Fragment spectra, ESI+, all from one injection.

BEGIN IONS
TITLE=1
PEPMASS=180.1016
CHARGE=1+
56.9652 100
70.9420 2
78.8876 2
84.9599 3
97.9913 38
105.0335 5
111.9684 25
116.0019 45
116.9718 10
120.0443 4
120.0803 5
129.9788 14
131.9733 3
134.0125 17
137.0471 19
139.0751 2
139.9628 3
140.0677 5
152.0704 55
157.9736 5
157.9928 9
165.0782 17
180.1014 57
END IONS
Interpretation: The ion is C10H14NO2+. A better scan would help confirm this. Some main peaks are unassigned, so the spectrum may be mixed. tR 270 s.

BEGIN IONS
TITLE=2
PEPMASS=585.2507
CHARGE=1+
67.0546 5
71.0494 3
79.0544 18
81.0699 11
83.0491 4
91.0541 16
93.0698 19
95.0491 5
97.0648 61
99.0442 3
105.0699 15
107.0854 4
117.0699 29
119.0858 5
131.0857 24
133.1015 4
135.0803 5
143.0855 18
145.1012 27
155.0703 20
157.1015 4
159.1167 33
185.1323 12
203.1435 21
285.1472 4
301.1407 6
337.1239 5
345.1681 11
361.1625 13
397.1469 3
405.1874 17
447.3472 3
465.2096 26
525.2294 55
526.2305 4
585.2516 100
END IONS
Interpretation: Ranked ion formulas (unconfirmed): C26H42NaO13+ 0.14. Losses from the precursor: C2H4O2 to 525.2294, C6H12O6 to 405.1874. Small ions: 159.1167 C12H15+, 157.1015 C12H13+, 145.1012 C11H13+, 143.0855 C11H11+, 133.1015 C10H13+, 131.0857 C10H11+, 119.0858 C9H11+, 117.0699 C9H9+, 107.0854 C8H11+, 105.0699 C8H9+, 93.0698 C7H9+, 91.0541 C7H7+, 81.0699 C6H9+, 79.0544 C6H7+, 67.0546 C5H7+. Possible markers: 91.0541 (benzyl or tropylium). tR 271 s.

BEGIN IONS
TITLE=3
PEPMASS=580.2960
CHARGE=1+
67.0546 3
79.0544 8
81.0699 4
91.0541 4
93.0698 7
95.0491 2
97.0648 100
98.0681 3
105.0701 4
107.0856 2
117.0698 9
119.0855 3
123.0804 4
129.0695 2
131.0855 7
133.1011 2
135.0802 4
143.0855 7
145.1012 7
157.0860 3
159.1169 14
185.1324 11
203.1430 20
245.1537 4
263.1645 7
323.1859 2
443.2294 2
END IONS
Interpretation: Ranked ion formulas (unconfirmed): C26H46NO13+ 0.39. Small ions: 159.1169 C12H15+, 145.1012 C11H13+, 143.0855 C11H11+, 131.0855 C10H11+, 117.0698 C9H9+, 93.0698 C7H9+, 79.0544 C6H7+. tR 271 s.

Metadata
Source: Homo sapiens
Acquired on: Q Exactive
Time: 16:00 h
Material: saliva
Extract: 80% methanol
Title: SEED - Saliva Dataset
Repository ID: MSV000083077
